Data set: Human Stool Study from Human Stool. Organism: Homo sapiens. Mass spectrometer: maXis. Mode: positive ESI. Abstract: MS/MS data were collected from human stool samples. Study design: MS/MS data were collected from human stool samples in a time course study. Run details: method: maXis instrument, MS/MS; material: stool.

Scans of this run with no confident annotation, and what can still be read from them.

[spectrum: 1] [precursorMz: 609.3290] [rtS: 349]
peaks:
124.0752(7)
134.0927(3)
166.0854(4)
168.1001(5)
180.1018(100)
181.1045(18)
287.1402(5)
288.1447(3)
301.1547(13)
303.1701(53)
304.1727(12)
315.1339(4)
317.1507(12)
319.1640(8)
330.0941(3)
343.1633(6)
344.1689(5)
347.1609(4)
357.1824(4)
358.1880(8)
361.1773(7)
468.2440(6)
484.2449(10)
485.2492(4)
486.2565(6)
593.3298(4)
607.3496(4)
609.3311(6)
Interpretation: C33H45N4O7+; most likely C33H44N4O7 as [M+H]+. No structure assigned. Likely class: Tetrapyrroles and derivatives.
Structure candidates for C33H44N4O7 [M+H]+, most likely first: CCC1=C(C)C(Cc2[nH]c(Cc3[nH]c(CC4NC(=O)C(C)=C4CCO)c(C)c3CCC(=O)O)c(CCC(=O)O)c2C)NC1=O (0.30); CC=C1C(=O)NC(Cc2[nH]c(Cc3[nH]c(=CC4NC(=O)C(C)C4CC)c(=CO)c3CCC(=O)O)c(CCC(=O)O)c2C)C1C (0.04); CCC1C(=O)NC(Cc2[nH]c(Cc3[nH]c(C=C4NC(=O)C(C)C4CC)c(C)c3CCC(=O)O)c(CCC(=O)O)c2C)C1=CO (0.04); none of these (0.62)
Assigned peaks: 124.0752 C7H10NO+; 180.1018 C10H14NO2+; 301.1547 C17H21N2O3+; 468.2440 C27H34NO6+ loss of C6H11N3O; 486.2565 C26H36N3O6+ loss of C7H9NO; 609.3311 C33H45N4O7+ (precursor)

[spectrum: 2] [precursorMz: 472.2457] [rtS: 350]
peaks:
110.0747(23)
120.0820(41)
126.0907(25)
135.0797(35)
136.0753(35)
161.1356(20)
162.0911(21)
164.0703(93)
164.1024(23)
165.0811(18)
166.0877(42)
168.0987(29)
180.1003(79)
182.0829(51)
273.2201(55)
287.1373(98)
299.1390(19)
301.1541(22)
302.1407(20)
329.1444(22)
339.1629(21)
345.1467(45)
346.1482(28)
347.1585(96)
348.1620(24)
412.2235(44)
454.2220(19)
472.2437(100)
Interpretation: C25H34N3O6+; most likely C25H33N3O6 as [M+H]+. No structure assigned. Likely class: Tetrapyrroles and derivatives. A better scan would help confirm this.
Assigned peaks: 126.0907 C7H12NO+; 135.0797 C9H11O+; 136.0753 C8H10NO+; 162.0911 C10H12NO+; 164.0703 C9H10NO2+; 164.1024 C5H14N3O3+; 166.0877 C9H12NO2+; 168.0987 C4H14N3O4+; 180.1003 C10H14NO2+; 182.0829 C9H12NO3+; 287.1373 C16H19N2O3+ loss of C9H15NO3; 299.1390 C17H19N2O3+ loss of C8H15NO3; 301.1541 C17H21N2O3+ loss of C8H13NO3; 302.1407 C17H20NO4+ loss of C8H14N2O2; 346.1482 C22H20NO3+ loss of C3H14N2O3; 347.1585 C18H23N2O5+ loss of C7H11NO; 412.2235 C23H30N3O4+ loss of C2H4O2; 472.2437 C25H34N3O6+ (precursor)

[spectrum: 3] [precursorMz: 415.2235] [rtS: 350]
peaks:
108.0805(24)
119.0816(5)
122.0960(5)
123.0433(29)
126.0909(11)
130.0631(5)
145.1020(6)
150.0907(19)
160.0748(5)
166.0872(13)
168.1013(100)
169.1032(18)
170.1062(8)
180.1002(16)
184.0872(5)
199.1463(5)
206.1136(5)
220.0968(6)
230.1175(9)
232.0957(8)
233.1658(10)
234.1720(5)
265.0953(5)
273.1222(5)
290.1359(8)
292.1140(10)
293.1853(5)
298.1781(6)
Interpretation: Ion formula probably C23H31N2O5+. A better scan would help confirm this.
Assigned peaks: 108.0805 C7H10N+; 119.0816 C4H11N2O2+; 122.0960 C8H12N+; 123.0433 C7H7O2+; 126.0909 C7H12NO+; 145.1020 C11H13+; 150.0907 C9H12NO+; 160.0748 C10H10NO+; 166.0872 C9H12NO2+; 168.1013 C9H14NO2+; 220.0968 C12H14NO3+ loss of C11H17NO2; 230.1175 C14H16NO2+ loss of C9H15NO3; 232.0957 C13H14NO3+ loss of C10H17NO2; 233.1658 C14H21N2O+ loss of C9H10O4; 273.1222 C15H17N2O3+ loss of C8H14O2; 290.1359 C16H20NO4+ loss of C7H11NO; 293.1853 C16H25N2O3+ loss of C7H6O2

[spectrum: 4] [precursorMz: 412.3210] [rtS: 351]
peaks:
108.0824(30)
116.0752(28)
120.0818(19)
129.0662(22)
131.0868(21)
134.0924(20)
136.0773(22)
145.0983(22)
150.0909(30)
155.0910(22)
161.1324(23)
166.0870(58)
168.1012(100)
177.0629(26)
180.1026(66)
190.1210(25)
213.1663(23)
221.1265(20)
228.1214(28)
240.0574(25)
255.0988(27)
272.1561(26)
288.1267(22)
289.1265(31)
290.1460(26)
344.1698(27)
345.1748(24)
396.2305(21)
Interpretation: Ion formula probably C27H42NO2+. A better scan would help confirm this. Some main peaks are unassigned, so the spectrum may be mixed.

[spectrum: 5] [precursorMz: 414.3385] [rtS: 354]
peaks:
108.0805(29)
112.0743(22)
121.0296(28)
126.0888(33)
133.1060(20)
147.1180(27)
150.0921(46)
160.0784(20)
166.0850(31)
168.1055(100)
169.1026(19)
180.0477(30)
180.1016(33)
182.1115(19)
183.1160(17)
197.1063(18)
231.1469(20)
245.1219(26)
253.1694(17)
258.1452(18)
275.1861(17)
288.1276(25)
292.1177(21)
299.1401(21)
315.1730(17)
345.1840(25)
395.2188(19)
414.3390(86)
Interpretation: Ion formula probably C27H44NO2+. A better scan would help confirm this. Some main peaks are unassigned, so the spectrum may be mixed.

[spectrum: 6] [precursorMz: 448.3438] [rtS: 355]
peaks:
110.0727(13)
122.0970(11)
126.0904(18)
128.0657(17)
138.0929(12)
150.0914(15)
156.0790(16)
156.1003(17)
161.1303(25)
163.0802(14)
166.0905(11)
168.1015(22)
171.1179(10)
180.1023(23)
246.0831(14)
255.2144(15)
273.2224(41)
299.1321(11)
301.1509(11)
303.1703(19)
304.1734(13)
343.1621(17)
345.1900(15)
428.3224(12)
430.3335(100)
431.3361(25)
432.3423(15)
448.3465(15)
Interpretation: Ion formula probably C27H46NO4+.
Assigned peaks: 122.0970 C8H12N+; 126.0904 C7H12NO+; 138.0929 C8H12NO+; 150.0914 C9H12NO+; 156.1003 C8H14NO2+; 168.1015 C9H14NO2+; 171.1179 C13H15+; 180.1023 C10H14NO2+; 273.2224 C19H29O+ loss of C8H17NO3; 430.3335 C27H44NO3+ loss of H2O; 448.3465 C27H46NO4+ (precursor)

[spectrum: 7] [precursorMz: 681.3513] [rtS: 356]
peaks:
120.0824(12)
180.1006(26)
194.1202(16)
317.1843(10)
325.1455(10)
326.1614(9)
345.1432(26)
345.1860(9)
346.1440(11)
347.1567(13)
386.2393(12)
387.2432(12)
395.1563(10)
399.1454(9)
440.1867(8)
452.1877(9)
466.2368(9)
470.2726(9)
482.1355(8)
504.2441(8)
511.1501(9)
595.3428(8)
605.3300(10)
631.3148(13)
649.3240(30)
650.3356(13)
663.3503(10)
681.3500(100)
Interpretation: Neutral losses: CH4O to 649.3240. No confident formula. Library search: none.

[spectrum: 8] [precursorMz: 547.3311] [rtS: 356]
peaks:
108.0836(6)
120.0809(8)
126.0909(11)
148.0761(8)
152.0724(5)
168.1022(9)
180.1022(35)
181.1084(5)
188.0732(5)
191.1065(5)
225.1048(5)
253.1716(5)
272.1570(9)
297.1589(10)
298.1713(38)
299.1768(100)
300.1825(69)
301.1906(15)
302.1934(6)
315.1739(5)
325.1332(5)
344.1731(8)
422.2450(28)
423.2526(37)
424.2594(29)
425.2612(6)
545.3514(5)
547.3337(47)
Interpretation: C32H43N4O4+; most likely C32H42N4O4 as [M+H]+. No structure assigned. A better scan would help confirm this.
Assigned peaks: 126.0909 C7H12NO+; 148.0761 C9H10NO+; 152.0724 C8H10NO2+; 168.1022 C9H14NO2+; 180.1022 C10H14NO2+; 191.1065 C12H15O2+; 225.1048 C14H13N2O+; 253.1716 C17H21N2+; 325.1332 C17H17N4O3+; 423.2526 C27H35O4+ loss of C5H8N4; 547.3337 C32H43N4O4+ (precursor)

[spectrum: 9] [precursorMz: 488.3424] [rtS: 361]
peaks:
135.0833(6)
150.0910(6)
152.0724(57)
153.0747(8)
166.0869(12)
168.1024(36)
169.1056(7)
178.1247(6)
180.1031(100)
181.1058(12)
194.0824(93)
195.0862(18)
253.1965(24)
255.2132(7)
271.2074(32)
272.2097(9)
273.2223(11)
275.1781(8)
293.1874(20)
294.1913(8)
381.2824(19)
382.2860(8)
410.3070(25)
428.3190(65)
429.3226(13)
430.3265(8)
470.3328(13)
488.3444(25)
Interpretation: Ion formula probably C29H46NO5+. A better scan would help confirm this.
Assigned peaks: 150.0910 C9H12NO+; 152.0724 C8H10NO2+; 166.0869 C9H12NO2+; 168.1024 C9H14NO2+; 178.1247 C11H16NO+; 180.1031 C10H14NO2+; 194.0824 C10H12NO3+; 253.1965 C19H25+; 255.2132 C19H27+; 271.2074 C19H27O+; 273.2223 C19H29O+; 381.2824 C26H37O2+ loss of C3H9NO3; 410.3070 C27H40NO2+ loss of C2H6O3; 428.3190 C27H42NO3+ loss of C2H4O2

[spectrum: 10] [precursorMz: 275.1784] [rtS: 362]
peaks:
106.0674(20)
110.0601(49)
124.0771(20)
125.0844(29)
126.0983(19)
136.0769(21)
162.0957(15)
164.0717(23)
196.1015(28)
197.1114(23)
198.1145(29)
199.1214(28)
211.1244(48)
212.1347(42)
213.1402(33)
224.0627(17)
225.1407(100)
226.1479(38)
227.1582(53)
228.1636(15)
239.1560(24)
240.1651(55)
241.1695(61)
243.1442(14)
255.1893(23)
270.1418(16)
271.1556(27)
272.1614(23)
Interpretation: Reads as calcium adduct ion (CaC13H28N2Na+).

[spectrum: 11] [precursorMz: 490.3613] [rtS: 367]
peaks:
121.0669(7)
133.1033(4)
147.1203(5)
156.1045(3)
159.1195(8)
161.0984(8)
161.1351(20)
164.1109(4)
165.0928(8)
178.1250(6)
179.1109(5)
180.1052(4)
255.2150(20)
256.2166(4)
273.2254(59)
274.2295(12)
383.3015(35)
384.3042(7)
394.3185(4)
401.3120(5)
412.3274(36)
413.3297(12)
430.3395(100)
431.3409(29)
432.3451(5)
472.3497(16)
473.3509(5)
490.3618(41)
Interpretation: Neutral losses: H2O to 472.3497, C2H4O2 to 430.3395. No confident formula. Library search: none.

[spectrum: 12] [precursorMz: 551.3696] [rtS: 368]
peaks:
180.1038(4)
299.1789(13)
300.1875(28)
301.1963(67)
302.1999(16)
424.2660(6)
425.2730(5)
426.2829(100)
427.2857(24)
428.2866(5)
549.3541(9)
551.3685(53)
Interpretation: Tentative formulas, best first: C30H51N2O7+ (score 0.11, explains 92%). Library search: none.

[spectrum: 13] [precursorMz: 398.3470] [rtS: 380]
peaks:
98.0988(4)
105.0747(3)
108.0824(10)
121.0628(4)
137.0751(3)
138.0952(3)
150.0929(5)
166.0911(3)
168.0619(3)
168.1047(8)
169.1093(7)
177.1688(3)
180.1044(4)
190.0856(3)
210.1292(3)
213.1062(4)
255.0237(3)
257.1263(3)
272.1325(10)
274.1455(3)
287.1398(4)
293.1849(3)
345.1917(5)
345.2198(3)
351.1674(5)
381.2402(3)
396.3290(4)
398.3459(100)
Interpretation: Fragments with one fitting formula: 108.0824 C7H10N+. No confident formula. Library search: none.

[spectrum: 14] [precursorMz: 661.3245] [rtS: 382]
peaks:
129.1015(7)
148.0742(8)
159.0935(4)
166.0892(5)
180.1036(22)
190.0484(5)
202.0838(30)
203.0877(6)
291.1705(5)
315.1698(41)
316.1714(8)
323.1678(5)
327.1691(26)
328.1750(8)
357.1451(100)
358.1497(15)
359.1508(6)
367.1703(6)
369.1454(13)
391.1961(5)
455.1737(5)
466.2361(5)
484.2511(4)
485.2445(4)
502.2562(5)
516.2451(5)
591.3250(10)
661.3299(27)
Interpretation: C34H46N4NaO8+; most likely C34H46N4O8 as [M+Na]+. No structure assigned.
Assigned peaks: 129.1015 C6H13N2O+; 159.0935 C10H11N2+; 180.1036 C10H14NO2+; 591.3250 C33H43N4O6+ loss of CH3NaO2

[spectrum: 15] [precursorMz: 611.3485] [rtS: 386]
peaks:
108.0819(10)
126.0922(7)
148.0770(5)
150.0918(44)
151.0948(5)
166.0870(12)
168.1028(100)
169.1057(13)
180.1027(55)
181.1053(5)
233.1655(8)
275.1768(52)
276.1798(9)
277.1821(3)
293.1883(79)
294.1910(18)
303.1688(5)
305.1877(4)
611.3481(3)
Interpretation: Ion formula probably C33H47N4O7+.
Assigned peaks: 108.0819 C7H10N+; 126.0922 C7H12NO+; 148.0770 C9H10NO+; 150.0918 C9H12NO+; 166.0870 C9H12NO2+; 168.1028 C9H14NO2+; 180.1027 C10H14NO2+; 233.1655 C14H21N2O+; 611.3481 C33H47N4O7+ (precursor)

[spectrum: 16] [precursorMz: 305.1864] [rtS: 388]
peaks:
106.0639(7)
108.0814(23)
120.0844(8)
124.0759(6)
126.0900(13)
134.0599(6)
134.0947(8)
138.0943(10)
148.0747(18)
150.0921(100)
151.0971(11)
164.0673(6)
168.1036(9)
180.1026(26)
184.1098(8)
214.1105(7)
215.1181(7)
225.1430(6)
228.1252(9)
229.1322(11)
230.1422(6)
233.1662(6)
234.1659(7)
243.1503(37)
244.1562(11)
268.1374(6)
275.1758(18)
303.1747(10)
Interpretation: Neutral losses: CH2O to 275.1758. Fragments with one fitting formula: 108.0814 C7H10N+. Tentative formulas, best first: C17H25N2O3+ (score 0.47, explains 84%). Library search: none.

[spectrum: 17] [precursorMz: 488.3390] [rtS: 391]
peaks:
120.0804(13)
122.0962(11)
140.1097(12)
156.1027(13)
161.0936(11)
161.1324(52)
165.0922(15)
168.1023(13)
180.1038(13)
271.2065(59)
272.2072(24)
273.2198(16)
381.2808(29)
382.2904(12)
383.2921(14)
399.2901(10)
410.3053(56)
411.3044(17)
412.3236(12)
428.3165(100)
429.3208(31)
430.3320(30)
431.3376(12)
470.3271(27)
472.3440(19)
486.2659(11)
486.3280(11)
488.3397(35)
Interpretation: C29H46NO5+; most likely C29H45NO5 as [M+H]+. No structure assigned. Likely class: Steroids and steroid derivatives.
Structure candidates for C29H45NO5 [M+H]+, most likely first: CC(=O)OC1CCC2(C)C(CCC3C2CCC2(C)C3CC3OC4(OCC(C)CC4=NO)C(C)C32)C1 (0.08); CC(=O)OC1CCC2(C)C(CCC3C2CCC2(C)C3CC3OC4(CC(C)CO4)C(=NO)C(C)C32)C1 (0.05); none of these (0.87)
Assigned peaks: 122.0962 C8H12N+; 156.1027 C8H14NO2+; 161.1324 C12H17+; 165.0922 C10H13O2+; 168.1023 C9H14NO2+; 180.1038 C10H14NO2+; 271.2065 C19H27O+; 273.2198 C19H29O+; 381.2808 C26H37O2+ loss of C3H9NO3; 383.2921 C26H39O2+ loss of C3H7NO3; 399.2901 C26H39O3+ loss of C3H7NO2; 410.3053 C27H40NO2+ loss of C2H6O3; 412.3236 C27H42NO2+ loss of C2H4O3; 428.3165 C27H42NO3+ loss of C2H4O2; 430.3320 C27H44NO3+ loss of C2H2O2; 470.3271 C29H44NO4+ loss of H2O; 488.3397 C29H46NO5+ (precursor)

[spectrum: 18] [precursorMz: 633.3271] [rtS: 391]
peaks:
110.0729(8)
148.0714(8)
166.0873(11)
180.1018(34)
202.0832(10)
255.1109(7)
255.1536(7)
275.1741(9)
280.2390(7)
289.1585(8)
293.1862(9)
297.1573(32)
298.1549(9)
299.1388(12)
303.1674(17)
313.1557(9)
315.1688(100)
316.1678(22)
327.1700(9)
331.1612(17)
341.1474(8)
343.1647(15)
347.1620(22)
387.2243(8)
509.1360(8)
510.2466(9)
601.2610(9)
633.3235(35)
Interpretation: C33H46N4NaO7+; most likely C33H46N4O7 as [M+Na]+. No structure assigned. This ion alone may not settle the call.
Assigned peaks: 148.0714 C4H10N3O3+; 166.0873 C9H12NO2+; 255.1536 C9H23N2O6+; 633.3235 C33H46N4NaO7+ (precursor)

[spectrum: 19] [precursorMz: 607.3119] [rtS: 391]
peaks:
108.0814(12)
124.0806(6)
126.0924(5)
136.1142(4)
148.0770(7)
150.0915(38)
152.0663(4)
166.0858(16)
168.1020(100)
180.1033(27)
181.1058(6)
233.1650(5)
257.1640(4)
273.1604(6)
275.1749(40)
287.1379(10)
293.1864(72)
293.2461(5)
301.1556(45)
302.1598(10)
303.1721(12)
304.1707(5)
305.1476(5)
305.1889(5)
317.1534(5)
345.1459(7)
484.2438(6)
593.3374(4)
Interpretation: C33H43N4O7+; most likely C33H42N4O7 as [M+H]+. No structure assigned.
Assigned peaks: 108.0814 C7H10N+; 126.0924 C7H12NO+; 148.0770 C9H10NO+; 150.0915 C9H12NO+; 166.0858 C9H12NO2+; 168.1020 C9H14NO2+; 180.1033 C10H14NO2+; 233.1650 C14H21N2O+; 273.1604 C16H21N2O2+; 293.1864 C16H25N2O3+; 304.1707 C21H22NO+
